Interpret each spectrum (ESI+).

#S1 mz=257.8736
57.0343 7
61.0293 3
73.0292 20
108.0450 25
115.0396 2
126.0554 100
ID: Fragments with one fitting formula: 57.0343 C3H5O+. No formula scored well. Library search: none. Retention 203 s.

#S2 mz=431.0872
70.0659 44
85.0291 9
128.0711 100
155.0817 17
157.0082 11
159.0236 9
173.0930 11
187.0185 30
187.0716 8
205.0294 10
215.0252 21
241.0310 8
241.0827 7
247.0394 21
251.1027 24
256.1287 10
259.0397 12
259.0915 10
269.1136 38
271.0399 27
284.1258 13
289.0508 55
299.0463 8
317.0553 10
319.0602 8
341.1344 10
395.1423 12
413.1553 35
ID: Fragments with one fitting formula: 173.0930 C7H13N2O3+, 128.0711 C6H10NO2+, 85.0291 C4H5O2+, 70.0659 C4H8N+. No formula scored well. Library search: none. Retention 203 s.

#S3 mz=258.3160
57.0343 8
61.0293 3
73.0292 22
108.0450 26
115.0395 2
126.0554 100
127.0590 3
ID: Fragments with one fitting formula: 57.0343 C3H5O+. No formula scored well. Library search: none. Retention 203 s.

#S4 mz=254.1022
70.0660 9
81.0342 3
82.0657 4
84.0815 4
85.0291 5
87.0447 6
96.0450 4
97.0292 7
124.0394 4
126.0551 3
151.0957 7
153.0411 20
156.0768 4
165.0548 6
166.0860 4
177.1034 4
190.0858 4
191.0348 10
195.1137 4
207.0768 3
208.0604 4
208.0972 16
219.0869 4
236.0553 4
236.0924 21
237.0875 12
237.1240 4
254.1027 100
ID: Best ion formula, uncertain: C12H16NO5+. Estimated probability 0.72. Retention 203 s.
Annotated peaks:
  m/z 70.0660 C4H8N+ (C8H8O5 lost)
  m/z 81.0342 C5H5O+ (C7H11NO4 lost)
  m/z 82.0657 C5H8N+ (C7H8O5 lost)
  m/z 84.0815 C5H10N+ (C7H6O5 lost)
  m/z 85.0291 C4H5O2+ (C8H11NO3 lost)
  m/z 87.0447 C4H7O2+ (C8H9NO3 lost)
  m/z 96.0450 C5H6NO+ (C7H10O4 lost)
  m/z 97.0292 C5H5O2+ (C7H11NO3 lost)
  m/z 124.0394 C6H6NO2+ (C6H10O3 lost)
  m/z 126.0551 C6H8NO2+ (C6H8O3 lost)
  m/z 165.0548 C9H9O3+ (C3H7NO2 lost)
  m/z 166.0860 C9H12NO2+ (C3H4O3 lost)
  m/z 191.0348 C10H7O4+ (C2H9NO lost)
  m/z 208.0604 C10H10NO4+ (C2H6O lost)
  m/z 208.0972 C11H14NO3+ (CH2O2 lost)
  m/z 236.0924 C12H14NO4+ (H2O lost)
  m/z 254.1027 precursor

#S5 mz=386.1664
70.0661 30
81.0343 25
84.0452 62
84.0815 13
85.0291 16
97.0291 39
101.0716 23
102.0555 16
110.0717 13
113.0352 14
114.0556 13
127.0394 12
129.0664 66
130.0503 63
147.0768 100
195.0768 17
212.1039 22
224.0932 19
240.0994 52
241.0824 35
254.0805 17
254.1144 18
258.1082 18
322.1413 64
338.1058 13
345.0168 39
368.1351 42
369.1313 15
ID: C15H24N5O7+; most likely C15H23N5O7 as [M+H]+. No structure assigned. Estimated probability 0.84. Retention 202 s.
Annotated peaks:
  m/z 70.0661 C4H8N+
  m/z 81.0343 C5H5O+
  m/z 84.0452 C4H6NO+
  m/z 84.0815 C5H10N+
  m/z 85.0291 C4H5O2+
  m/z 97.0291 C5H5O2+
  m/z 101.0716 C4H9N2O+
  m/z 102.0555 C4H8NO2+
  m/z 110.0717 C5H8N3+
  m/z 113.0352 C4H5N2O2+
  m/z 114.0556 C5H8NO2+
  m/z 127.0394 C6H7O3+
  m/z 129.0664 C5H9N2O2+
  m/z 130.0503 C5H8NO3+
  m/z 147.0768 C5H11N2O3+
  m/z 195.0768 C9H11N2O3+ (C6H13N3O4 lost)
  m/z 212.1039 C9H14N3O3+ (C6H10N2O4 lost)
  m/z 240.0994 C10H14N3O4+ (C5H10N2O3 lost)
  m/z 241.0824 C10H13N2O5+ (C5H11N3O2 lost)
  m/z 254.1144 C11H16N3O4+ (C4H8N2O3 lost)
  m/z 368.1351 C15H20N4O7+•

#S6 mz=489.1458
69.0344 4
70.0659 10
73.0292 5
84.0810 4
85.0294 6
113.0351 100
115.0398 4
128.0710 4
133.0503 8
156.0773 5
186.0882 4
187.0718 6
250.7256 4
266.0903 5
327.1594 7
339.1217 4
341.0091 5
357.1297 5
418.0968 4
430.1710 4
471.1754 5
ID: Fragments with one fitting formula: 156.0773 C6H10N3O2+, 133.0503 C5H9O4+, 113.0351 C4H5N2O2+, 85.0294 C4H5O2+, 73.0292 C3H5O2+, 70.0659 C4H8N+. No formula scored well. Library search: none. Retention 203 s.

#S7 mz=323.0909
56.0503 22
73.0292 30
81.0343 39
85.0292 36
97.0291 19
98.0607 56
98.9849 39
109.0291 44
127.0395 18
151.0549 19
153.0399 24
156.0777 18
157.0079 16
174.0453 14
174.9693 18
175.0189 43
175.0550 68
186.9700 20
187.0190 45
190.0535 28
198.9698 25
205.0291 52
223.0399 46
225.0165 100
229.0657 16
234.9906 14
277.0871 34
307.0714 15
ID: Reads as metal adduct ion. Estimated probability 0.55. Retention 203 s.

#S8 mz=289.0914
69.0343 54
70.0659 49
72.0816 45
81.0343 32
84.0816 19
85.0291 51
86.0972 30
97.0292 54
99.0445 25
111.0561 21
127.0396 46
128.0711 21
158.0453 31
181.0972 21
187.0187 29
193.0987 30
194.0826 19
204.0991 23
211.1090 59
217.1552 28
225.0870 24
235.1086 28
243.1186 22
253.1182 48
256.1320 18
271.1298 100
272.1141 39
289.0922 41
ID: Precursor loses C6H10O5 to 127.0396. Fragments with one fitting formula: 128.0711 C6H10NO2+, 127.0396 C6H7O3+, 111.0561 C5H7N2O+, 99.0445 C5H7O2+, 97.0292 C5H5O2+, 86.0972 C5H12N+, 85.0291 C4H5O2+, 84.0816 C5H10N+, 81.0343 C5H5O+, 72.0816 C4H10N+, 70.0659 C4H8N+, 69.0343 C4H5O+. No formula scored well. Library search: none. Retention 203 s.

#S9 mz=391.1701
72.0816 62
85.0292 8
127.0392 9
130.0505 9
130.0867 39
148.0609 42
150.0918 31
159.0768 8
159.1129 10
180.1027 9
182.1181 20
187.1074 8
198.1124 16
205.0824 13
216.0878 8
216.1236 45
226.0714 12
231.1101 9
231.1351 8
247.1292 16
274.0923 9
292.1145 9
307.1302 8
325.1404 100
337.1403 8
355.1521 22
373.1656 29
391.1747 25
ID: Fragments with one fitting formula: 159.0768 C6H11N2O3+, 150.0918 C9H12NO+, 130.0867 C6H12NO2+, 130.0505 C5H8NO3+, 127.0392 C6H7O3+, 85.0292 C4H5O2+, 72.0816 C4H10N+. Formula candidates: C16H27N2O9+ 0.26. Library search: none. Retention 202 s.

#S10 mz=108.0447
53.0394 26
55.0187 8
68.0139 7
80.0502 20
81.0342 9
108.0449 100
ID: Best ion formula, uncertain: C6H6NO+. Estimated probability 0.86. Retention 202 s.
Annotated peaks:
  m/z 53.0394 C4H5+ (C2HNO lost)
  m/z 55.0187 C3H3O+ (C3H3N lost)
  m/z 68.0139 C3H2NO+ (C3H4 lost)
  m/z 80.0502 C5H6N+ (CO lost)
  m/z 81.0342 C5H5O+ (HCN lost)
  m/z 108.0449 precursor
Possible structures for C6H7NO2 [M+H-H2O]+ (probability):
  3-amino-4-hydroxycyclohexa-2,5-dien-1-one, NC1=CC(=O)C=CC1O 0.17
  6-(hydroxymethyl)pyridin-3-ol, OCc1ccc(O)cn1 0.07
  2-(hydroxymethyl)-3H-pyridin-4-one, O=C1C=CN=C(CO)C1 0.05
  other 0.71

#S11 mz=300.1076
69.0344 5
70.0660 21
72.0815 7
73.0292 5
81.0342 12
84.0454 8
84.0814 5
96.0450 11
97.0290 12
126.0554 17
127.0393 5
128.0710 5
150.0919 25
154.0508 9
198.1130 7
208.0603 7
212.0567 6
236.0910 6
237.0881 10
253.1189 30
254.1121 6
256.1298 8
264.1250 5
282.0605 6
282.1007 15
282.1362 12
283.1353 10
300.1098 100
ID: Best ion formula, uncertain: C13H18NO7+. Estimated probability 0.82. Retention 203 s.
Annotated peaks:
  m/z 69.0344 C4H5O+
  m/z 70.0660 C4H8N+
  m/z 72.0815 C4H10N+
  m/z 73.0292 C3H5O2+
  m/z 81.0342 C5H5O+
  m/z 84.0454 C4H6NO+
  m/z 84.0814 C5H10N+
  m/z 96.0450 C5H6NO+
  m/z 97.0290 C5H5O2+
  m/z 126.0554 C6H8NO2+ (C7H10O5 lost)
  m/z 127.0393 C6H7O3+ (C7H11NO4 lost)
  m/z 128.0710 C6H10NO2+ (C7H8O5 lost)
  m/z 150.0919 C9H12NO+ (C4H6O6 lost)
  m/z 154.0508 C7H8NO3+ (C6H10O4 lost)
  m/z 198.1130 C10H16NO3+ (C3H2O4 lost)
  m/z 212.0567 C9H10NO5+ (C4H8O2 lost)
  m/z 300.1098 precursor

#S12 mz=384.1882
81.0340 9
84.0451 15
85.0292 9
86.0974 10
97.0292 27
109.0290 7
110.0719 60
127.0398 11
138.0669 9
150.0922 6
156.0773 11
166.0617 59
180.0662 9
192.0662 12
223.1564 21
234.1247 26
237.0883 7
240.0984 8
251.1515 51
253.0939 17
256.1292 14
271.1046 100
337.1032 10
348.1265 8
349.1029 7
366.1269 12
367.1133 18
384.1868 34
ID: Best ion formula, uncertain: C16H26N5O6+. Estimated probability 0.56. Retention 202 s.
Annotated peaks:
  m/z 81.0340 C5H5O+
  m/z 84.0451 C4H6NO+
  m/z 85.0292 C4H5O2+
  m/z 86.0974 C5H12N+
  m/z 97.0292 C5H5O2+
  m/z 109.0290 C6H5O2+
  m/z 110.0719 C5H8N3+
  m/z 127.0398 C6H7O3+
  m/z 138.0669 C6H8N3O+
  m/z 150.0922 C9H12NO+
  m/z 156.0773 C6H10N3O2+
  m/z 166.0617 C7H8N3O2+
  m/z 180.0662 C9H10NO3+
  m/z 192.0662 C10H10NO3+ (C6H16N4O3 lost)
  m/z 223.1564 C11H19N4O+ (C5H7NO5 lost)
  m/z 234.1247 C12H16N3O2+ (C4H10N2O4 lost)
  m/z 237.0883 C11H13N2O4+ (C5H13N3O2 lost)
  m/z 240.0984 C10H14N3O4+ (C6H12N2O2 lost)
  m/z 251.1515 C12H19N4O2+ (C4H7NO4 lost)
  m/z 253.0939 C10H13N4O4+ (C6H13NO2 lost)
  m/z 271.1046 C10H15N4O5+ (C6H11NO lost)
  m/z 384.1868 precursor

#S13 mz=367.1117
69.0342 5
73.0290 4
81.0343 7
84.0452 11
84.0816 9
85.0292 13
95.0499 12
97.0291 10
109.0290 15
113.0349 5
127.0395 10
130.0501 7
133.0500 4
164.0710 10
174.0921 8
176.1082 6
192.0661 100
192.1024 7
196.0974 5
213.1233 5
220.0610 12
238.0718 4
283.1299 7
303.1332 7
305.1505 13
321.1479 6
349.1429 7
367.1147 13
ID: Fragments with one fitting formula: 130.0501 C5H8NO3+, 127.0395 C6H7O3+, 109.0290 C6H5O2+, 97.0291 C5H5O2+, 95.0499 C6H7O+, 85.0292 C4H5O2+, 84.0816 C5H10N+, 84.0452 C4H6NO+, 81.0343 C5H5O+, 69.0342 C4H5O+. No formula scored well. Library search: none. Retention 202 s.

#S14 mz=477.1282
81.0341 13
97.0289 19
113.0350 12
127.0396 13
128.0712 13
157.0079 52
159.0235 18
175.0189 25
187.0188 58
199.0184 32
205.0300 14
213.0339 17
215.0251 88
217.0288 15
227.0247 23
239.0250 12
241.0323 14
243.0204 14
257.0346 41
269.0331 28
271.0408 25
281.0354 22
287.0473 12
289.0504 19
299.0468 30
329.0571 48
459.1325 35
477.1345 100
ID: Fragments with one fitting formula: 128.0712 C6H10NO2+, 127.0396 C6H7O3+, 113.0350 C4H5N2O2+, 97.0289 C5H5O2+, 81.0341 C5H5O+. No formula scored well. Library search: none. Retention 203 s.

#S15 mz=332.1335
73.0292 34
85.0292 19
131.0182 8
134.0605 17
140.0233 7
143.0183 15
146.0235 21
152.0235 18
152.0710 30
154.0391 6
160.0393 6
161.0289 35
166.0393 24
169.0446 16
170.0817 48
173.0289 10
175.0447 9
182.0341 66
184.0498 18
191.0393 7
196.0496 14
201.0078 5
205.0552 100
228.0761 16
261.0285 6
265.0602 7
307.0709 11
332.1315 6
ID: Best ion formula, uncertain: C14H22NO8+. A better scan would help confirm this. Some main peaks are unassigned, so the spectrum may be mixed. Retention 203 s.

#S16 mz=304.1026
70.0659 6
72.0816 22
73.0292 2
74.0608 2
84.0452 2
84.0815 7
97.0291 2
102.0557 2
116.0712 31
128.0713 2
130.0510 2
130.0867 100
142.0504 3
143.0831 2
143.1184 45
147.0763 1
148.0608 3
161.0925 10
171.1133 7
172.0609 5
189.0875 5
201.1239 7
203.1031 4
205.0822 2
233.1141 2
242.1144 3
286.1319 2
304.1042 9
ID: Fragments with one fitting formula: 161.0925 C6H13N2O3+, 130.0867 C6H12NO2+, 116.0712 C5H10NO2+, 84.0815 C5H10N+, 72.0816 C4H10N+, 70.0659 C4H8N+. No formula scored well. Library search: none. Retention 203 s.

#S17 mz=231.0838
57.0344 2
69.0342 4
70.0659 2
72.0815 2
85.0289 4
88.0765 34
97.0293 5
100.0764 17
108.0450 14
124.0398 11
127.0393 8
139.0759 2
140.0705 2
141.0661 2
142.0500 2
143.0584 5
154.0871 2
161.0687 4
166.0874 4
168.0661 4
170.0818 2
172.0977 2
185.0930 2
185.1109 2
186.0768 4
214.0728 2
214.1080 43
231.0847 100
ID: Best ion formula, uncertain: C8H16NaO6+. Another ion of the same compound would help confirm this. Some main peaks are unassigned, so the spectrum may be mixed. Retention 201 s.

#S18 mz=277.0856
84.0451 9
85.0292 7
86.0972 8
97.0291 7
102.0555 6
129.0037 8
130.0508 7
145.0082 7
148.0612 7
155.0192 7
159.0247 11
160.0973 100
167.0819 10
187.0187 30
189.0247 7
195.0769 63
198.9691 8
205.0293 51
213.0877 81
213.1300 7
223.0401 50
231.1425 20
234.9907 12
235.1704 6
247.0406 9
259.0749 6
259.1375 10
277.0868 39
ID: Best ion formula, uncertain: C10H17N2O5S+. Estimated probability 0.53. Retention 202 s.
Annotated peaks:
  m/z 84.0451 C4H6NO+ (C6H11NO4S lost)
  m/z 85.0292 C4H5O2+ (C6H12N2O3S lost)
  m/z 86.0972 C5H12N+ (C5H5NO5S lost)
  m/z 97.0291 C5H5O2+ (C5H12N2O3S lost)
  m/z 102.0555 C4H8NO2+ (C6H9NO3S lost)
  m/z 130.0508 C5H8NO3+ (C5H9NO2S lost)
  m/z 145.0082 C4H5N2O2S+ (C6H12O3 lost)
  m/z 148.0612 C5H10NO4+ (C5H7NOS lost)
  m/z 160.0973 C7H14NO3+ (C3H3NO2S lost)
  m/z 167.0819 C8H11N2O2+ (C2H6O3S lost)
  m/z 187.0187 C6H7N2O3S+ (C4H10O2 lost)
  m/z 195.0769 C9H11N2O3+ (CH6O2S lost)
  m/z 205.0293 C6H9N2O4S+ (C4H8O lost)
  m/z 213.0877 C9H13N2O4+ (CH4OS lost)
  m/z 223.0401 C6H11N2O5S+ (C4H6 lost)
  m/z 277.0868 precursor

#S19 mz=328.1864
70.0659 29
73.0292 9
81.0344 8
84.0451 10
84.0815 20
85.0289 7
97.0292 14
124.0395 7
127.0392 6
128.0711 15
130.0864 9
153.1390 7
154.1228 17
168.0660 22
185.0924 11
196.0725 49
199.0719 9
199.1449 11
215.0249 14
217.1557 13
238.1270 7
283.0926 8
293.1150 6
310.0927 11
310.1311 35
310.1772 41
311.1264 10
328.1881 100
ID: Best ion formula, uncertain: C15H26N3O5+. Estimated probability 0.72. Retention 203 s.
Annotated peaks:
  m/z 70.0659 C4H8N+
  m/z 73.0292 C3H5O2+
  m/z 81.0344 C5H5O+
  m/z 84.0451 C4H6NO+
  m/z 84.0815 C5H10N+
  m/z 85.0289 C4H5O2+
  m/z 97.0292 C5H5O2+
  m/z 124.0395 C6H6NO2+
  m/z 127.0392 C6H7O3+
  m/z 128.0711 C6H10NO2+
  m/z 130.0864 C6H12NO2+ (C9H14N2O3 lost)
  m/z 153.1390 C9H17N2+ (C6H9NO5 lost)
  m/z 154.1228 C9H16NO+ (C6H10N2O4 lost)
  m/z 168.0660 C8H10NO3+ (C7H16N2O2 lost)
  m/z 185.0924 C8H13N2O3+ (C7H13NO2 lost)
  m/z 196.0725 C8H10N3O3+ (C7H16O2 lost)
  m/z 199.0719 C8H11N2O4+ (C7H15NO lost)
  m/z 199.1449 C10H19N2O2+ (C5H7NO3 lost)
  m/z 217.1557 C10H21N2O3+ (C5H5NO2 lost)
  m/z 310.1772 C15H24N3O4+ (H2O lost)
  m/z 328.1881 precursor

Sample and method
Source given for the study: cereal vinegar sediment (food)
Mass spectrometer: Q Exactive HF-X
Preparation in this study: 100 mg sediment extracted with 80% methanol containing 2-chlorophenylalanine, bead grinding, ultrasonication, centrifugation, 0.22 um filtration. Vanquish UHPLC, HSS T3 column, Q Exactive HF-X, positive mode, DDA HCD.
Sample: method: positive mode, HSS T3, Q Exactive HF-X; material: cereal vinegar sediment; extract: 80% methanol
Dataset: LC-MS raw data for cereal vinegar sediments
